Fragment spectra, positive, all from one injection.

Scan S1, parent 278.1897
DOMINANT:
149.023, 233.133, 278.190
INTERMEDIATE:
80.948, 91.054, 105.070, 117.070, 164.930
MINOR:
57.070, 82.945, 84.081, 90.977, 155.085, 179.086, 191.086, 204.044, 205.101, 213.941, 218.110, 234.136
Composition C20H24N+; not identified further. Class: Dibenzocycloheptenes. Elutes at 4.9 min.
Annotated peaks: m/z 57.070 C4H9+; m/z 84.081 C5H10N+; m/z 91.054 C7H7+; m/z 105.070 C8H9+; m/z 117.070 C9H9+; m/z 155.085 C12H11+; m/z 179.086 C14H11+ (C6H13N lost); m/z 191.086 C15H11+ (C5H13N lost); m/z 205.101 C16H13+ (C4H11N lost); m/z 233.133 C18H17+ (C2H7N lost); m/z 278.190 C20H24N+ (precursor)

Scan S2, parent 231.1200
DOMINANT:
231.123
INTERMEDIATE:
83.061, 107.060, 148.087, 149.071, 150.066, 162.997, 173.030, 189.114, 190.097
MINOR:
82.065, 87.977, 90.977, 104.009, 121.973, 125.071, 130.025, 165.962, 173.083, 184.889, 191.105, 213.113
Fragments with one fitting formula: 148.087 C8H10N3+, 107.060 C6H7N2+, 83.061 C4H7N2+, 82.065 C5H8N+. No confident formula. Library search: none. Elutes at 4.9 min.

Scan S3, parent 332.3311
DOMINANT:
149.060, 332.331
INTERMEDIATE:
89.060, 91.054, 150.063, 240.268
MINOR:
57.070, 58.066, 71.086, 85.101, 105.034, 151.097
Composition C23H42N+; not identified further. Some main peaks are unassigned, so the spectrum may be mixed. Elutes at 4.9 min.

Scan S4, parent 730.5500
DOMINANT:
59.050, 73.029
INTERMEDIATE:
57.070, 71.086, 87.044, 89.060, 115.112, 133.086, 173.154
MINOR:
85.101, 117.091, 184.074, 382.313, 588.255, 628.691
Fragments with one fitting formula: 89.060 C4H9O2+, 87.044 C4H7O2+, 85.101 C6H13+, 73.029 C3H5O2+, 71.086 C5H11+, 59.050 C3H7O+, 57.070 C4H9+. Often a marker: 89.060 (polyethylene glycol unit); isomers are possible. Ranked ion formulas (unconfirmed): C40H76NO10+ 0.22. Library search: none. Elutes at 4.9 min.

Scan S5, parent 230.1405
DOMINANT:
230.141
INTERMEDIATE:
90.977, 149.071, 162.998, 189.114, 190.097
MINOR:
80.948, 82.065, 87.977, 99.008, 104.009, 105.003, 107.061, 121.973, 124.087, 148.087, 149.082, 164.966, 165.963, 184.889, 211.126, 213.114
Ion formula probably C12H16N5+. Elutes at 4.9 min.

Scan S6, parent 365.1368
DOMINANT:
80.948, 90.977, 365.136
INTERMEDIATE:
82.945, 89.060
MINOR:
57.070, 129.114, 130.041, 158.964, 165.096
Composition C20H22NaO5+; not identified further. This ion alone may not settle the call. Elutes at 5.0 min.

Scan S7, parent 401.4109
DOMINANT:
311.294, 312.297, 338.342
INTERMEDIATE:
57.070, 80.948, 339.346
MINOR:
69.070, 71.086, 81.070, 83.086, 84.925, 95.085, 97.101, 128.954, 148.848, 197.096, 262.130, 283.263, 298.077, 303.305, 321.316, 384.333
Fragments with one fitting formula: 97.101 C7H13+, 95.085 C7H11+, 83.086 C6H11+, 71.086 C5H11+, 69.070 C5H9+, 57.070 C4H9+. No confident formula. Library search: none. Elutes at 5.0 min.

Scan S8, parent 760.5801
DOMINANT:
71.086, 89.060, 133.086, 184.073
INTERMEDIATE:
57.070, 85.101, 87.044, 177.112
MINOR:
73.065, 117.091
Fragments with one fitting formula: 89.060 C4H9O2+, 87.044 C4H7O2+, 85.101 C6H13+, 71.086 C5H11+, 57.070 C4H9+. Often a marker: 89.060 (polyethylene glycol unit); isomers are possible. No confident formula. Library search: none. Elutes at 5.0 min.

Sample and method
Sample origin: Homo sapiens
Instrument: Q Exactive
Method: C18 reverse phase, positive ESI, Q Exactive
Run type: standard
Extract: ethanol-water (9:1)
MassIVE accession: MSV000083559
